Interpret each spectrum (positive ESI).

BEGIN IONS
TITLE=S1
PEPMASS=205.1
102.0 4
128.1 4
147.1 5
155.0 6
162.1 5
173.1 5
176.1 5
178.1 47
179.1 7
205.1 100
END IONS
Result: Best ion formula, uncertain: C10H18N2NaO+. A better scan would help confirm this. (p = 0.82). Observed at 2.9 min.

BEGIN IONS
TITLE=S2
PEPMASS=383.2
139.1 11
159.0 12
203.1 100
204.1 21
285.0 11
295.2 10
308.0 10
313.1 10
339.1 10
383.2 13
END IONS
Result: Best ion formula, uncertain: C22H32NaO4+. A better scan would help confirm this. (p = 0.86). Observed at 3.2 min.

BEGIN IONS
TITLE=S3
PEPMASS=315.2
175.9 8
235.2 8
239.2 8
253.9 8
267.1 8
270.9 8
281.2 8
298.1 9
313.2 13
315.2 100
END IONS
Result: Best ion formula, uncertain: C14H32N2NaO4+. Another ion of the same compound would help confirm this. Observed at 4.3 min.

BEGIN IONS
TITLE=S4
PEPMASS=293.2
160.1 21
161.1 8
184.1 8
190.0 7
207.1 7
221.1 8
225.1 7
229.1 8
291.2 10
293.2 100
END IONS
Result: Best ion formula, uncertain: C18H29O3+. A better scan would help confirm this. Observed at 5.4 min.

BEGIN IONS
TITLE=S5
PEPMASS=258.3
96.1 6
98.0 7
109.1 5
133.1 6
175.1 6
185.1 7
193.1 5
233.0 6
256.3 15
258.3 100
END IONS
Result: Best ion formula, uncertain: C16H36NO+. A better scan would help confirm this. Observed at 5.5 min.

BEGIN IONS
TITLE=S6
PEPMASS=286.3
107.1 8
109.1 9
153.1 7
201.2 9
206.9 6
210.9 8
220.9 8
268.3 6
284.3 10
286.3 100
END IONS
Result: Best ion formula, uncertain: C18H40NO+. A better scan would help confirm this. Observed at 5.8 min.

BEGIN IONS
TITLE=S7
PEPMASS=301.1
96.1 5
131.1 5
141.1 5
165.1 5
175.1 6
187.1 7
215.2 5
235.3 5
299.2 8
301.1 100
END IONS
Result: Best ion formula, uncertain: C16H22NaO4+. Observed at 6.0 min.

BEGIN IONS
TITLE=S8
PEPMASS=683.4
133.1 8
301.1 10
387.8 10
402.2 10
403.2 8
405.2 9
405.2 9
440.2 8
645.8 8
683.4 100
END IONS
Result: Best ion formula, uncertain: C35H64NaO11+. Another ion of the same compound would help confirm this. Observed at 6.1 min.

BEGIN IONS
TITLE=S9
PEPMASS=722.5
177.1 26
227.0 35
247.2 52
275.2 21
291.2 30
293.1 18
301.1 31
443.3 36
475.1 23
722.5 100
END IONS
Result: Best ion formula, uncertain: C37H72NO12+. Observed at 6.2 min.

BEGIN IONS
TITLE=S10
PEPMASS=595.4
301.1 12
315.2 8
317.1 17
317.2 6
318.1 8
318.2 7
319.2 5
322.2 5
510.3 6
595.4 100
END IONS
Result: Best ion formula, uncertain: C31H56NaO9+. Another ion of the same compound would help confirm this. Observed at 6.2 min.

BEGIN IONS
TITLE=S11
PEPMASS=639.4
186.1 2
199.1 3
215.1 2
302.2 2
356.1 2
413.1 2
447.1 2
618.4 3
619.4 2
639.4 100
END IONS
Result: Best ion formula, uncertain: C33H60NaO10+. Another ion of the same compound would help confirm this. Observed at 6.3 min.

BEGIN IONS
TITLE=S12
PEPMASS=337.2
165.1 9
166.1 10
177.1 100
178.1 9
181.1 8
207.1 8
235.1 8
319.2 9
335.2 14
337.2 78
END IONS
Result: Best ion formula, uncertain: C20H33O4+. A better scan would help confirm this. Observed at 6.3 min.

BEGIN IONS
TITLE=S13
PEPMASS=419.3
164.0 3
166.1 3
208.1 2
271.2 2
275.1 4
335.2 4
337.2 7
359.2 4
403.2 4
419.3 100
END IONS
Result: Composition C23H40NaO5+; not identified further. Another ion of the same compound would help confirm this. Observed at 6.4 min.

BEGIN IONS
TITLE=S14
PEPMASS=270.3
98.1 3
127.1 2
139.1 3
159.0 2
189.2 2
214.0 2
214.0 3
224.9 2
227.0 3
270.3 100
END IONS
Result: Best ion formula, uncertain: C18H40N+. Observed at 6.5 min.

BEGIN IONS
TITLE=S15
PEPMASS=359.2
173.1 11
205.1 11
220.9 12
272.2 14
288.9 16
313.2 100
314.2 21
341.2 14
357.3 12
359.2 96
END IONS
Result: C20H32NaO4+; most likely C20H32O4 as [M+Na]+. No structure assigned. A better scan would help confirm this. (p = 0.72). Observed at 6.7 min.

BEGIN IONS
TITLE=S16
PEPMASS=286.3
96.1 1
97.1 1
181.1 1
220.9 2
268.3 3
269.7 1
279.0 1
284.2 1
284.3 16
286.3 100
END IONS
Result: Best ion formula, uncertain: C18H40NO+. A better scan would help confirm this. Observed at 6.9 min.

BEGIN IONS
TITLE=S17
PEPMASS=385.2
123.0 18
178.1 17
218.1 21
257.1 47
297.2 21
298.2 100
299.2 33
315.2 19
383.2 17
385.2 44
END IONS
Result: Best ion formula, uncertain: C22H34NaO4+. A better scan would help confirm this. (p = 0.67). Observed at 7.2 min.

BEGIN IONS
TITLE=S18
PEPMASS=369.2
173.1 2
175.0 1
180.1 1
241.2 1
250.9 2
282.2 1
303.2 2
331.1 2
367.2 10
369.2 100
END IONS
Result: Best ion formula, uncertain: C22H34NaO3+. Another ion of the same compound would help confirm this. Observed at 7.2 min.

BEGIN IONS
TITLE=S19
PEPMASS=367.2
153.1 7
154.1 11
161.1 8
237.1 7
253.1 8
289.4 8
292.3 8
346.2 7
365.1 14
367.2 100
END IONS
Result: Best ion formula, uncertain: C22H32NaO3+. Another ion of the same compound would help confirm this. Observed at 7.3 min.

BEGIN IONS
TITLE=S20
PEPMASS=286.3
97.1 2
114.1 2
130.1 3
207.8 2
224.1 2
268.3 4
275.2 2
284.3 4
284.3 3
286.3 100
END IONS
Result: Best ion formula, uncertain: C18H40NO+. Observed at 7.5 min.

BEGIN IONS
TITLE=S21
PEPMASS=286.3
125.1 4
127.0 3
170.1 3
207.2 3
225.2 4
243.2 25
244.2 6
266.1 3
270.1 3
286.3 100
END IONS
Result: Best ion formula, uncertain: C18H40NO+. A better scan would help confirm this. Observed at 8.0 min.

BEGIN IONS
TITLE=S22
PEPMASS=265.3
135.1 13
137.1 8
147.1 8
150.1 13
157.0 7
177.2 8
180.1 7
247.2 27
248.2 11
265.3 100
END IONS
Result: Best ion formula, uncertain: C18H33O+. Observed at 8.9 min.

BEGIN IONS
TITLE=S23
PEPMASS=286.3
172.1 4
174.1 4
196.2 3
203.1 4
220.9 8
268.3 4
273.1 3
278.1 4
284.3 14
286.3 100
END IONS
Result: Best ion formula, uncertain: C18H40NO+. A better scan would help confirm this. Observed at 9.1 min.

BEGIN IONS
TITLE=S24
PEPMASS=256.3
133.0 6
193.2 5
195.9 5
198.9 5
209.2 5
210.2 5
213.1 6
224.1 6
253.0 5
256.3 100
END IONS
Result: Best ion formula, uncertain: C16H34NO+. A better scan would help confirm this. Observed at 9.1 min.

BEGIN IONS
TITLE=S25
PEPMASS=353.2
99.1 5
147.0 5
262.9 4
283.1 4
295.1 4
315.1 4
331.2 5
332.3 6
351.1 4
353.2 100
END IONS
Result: Composition C22H34NaO2+; not identified further. Another ion of the same compound would help confirm this. Observed at 9.3 min.

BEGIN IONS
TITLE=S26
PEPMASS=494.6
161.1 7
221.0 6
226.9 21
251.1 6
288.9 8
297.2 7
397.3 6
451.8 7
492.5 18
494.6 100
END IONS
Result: Best ion formula, uncertain: C34H72N+. A better scan would help confirm this. Observed at 9.5 min.

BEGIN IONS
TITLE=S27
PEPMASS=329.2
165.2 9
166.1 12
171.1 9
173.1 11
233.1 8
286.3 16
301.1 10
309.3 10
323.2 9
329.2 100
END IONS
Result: Composition C20H34NaO2+; not identified further. Another ion of the same compound would help confirm this. Observed at 9.5 min.

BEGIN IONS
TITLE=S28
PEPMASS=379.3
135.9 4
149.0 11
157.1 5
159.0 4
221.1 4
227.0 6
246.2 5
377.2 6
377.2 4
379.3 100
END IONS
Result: Best ion formula, uncertain: C24H36NaO2+. Another ion of the same compound would help confirm this. Observed at 9.7 min.

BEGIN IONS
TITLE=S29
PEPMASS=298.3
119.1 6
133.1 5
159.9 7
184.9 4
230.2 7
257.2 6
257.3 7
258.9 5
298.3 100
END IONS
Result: Best ion formula, uncertain: C19H40NO+. Observed at 9.8 min.

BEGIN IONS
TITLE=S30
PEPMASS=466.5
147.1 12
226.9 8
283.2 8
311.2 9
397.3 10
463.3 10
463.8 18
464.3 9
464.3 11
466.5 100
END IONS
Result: Best ion formula, uncertain: C32H68N+. A better scan would help confirm this. Observed at 9.8 min.

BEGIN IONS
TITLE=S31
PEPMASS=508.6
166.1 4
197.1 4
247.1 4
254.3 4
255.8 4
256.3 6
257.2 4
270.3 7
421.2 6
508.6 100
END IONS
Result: Best ion formula, uncertain: C35H74N+. Observed at 9.8 min.

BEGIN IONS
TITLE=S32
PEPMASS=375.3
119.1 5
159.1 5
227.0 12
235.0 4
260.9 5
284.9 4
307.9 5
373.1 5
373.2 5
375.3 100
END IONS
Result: Best ion formula, uncertain: C22H40NaO3+. Another ion of the same compound would help confirm this. Observed at 9.9 min.

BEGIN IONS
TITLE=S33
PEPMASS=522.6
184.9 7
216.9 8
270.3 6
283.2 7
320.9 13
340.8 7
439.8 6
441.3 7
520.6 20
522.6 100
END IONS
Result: Best ion formula, uncertain: C36H76N+. Observed at 9.9 min.

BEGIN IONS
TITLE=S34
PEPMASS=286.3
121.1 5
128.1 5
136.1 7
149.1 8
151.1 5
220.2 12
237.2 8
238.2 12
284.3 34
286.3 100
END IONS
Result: Best ion formula, uncertain: C18H40NO+. A better scan would help confirm this. Observed at 9.9 min.

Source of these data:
Species: Cyanobacteria
Acquired on: maXis
Preparation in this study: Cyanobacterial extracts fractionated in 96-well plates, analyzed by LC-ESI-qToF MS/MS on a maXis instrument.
Method: LC-ESI-qToF MS/MS, maXis
Title: Cyanobacteria
Accession: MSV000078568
